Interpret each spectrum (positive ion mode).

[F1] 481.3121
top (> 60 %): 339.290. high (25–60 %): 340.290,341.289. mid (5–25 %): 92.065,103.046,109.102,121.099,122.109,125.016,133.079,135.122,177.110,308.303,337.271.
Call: Ion formula probably C23H47NO7P+. What was isolated is the M+1 isotope of that ion. Elutes at 6.7 min.

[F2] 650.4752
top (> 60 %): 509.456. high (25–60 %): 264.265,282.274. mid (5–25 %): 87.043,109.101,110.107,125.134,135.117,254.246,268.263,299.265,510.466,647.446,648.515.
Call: Ion formula probably C34H69NO8P+. Elutes at 9.4 min.
Peak formulas, by exact mass: 509.456: C32H61O4+; 268.263: C17H34NO+; 254.246: C16H32NO+; 135.117: C10H15+; 109.101: C8H13+; 87.043: C4H7O2+

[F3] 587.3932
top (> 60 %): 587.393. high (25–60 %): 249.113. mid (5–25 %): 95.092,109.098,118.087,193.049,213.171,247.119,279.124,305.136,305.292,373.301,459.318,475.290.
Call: Small ions: 118.087 C5H12NO2+. Elutes at 9.6 min.

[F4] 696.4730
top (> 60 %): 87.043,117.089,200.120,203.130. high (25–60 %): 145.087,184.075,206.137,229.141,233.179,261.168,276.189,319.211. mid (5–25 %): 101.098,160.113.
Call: Small ions: 160.113 C11H14N+, 87.043 C4H7O2+. Elutes at 9.8 min.

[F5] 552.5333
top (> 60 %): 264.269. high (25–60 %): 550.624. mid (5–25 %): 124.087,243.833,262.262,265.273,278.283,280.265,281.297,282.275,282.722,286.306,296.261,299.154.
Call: Probably Cer 35:1;O2, C35H69NO3, as [M+H]+. Elutes at 10.2 min.
Peak formulas, by exact mass: 296.261: C18H34NO2+; 280.265: C18H34NO+; 278.283: C19H36N+; 264.269: C18H34N+

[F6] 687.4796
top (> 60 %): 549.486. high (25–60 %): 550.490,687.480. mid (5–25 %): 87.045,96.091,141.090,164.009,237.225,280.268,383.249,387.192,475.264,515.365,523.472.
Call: Small ions: 87.045 C4H7O2+. Elutes at 10.6 min.

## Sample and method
Study organism: Homo sapiens
Acquired on: maXis
Preparation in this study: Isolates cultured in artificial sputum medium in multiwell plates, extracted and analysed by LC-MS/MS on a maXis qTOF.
Sample metadata: medium: artificial sputum medium; material: culture
Title: CF Strains ASM Media
Tags: Cystic Fibrosis, isolates, pathogen
Repository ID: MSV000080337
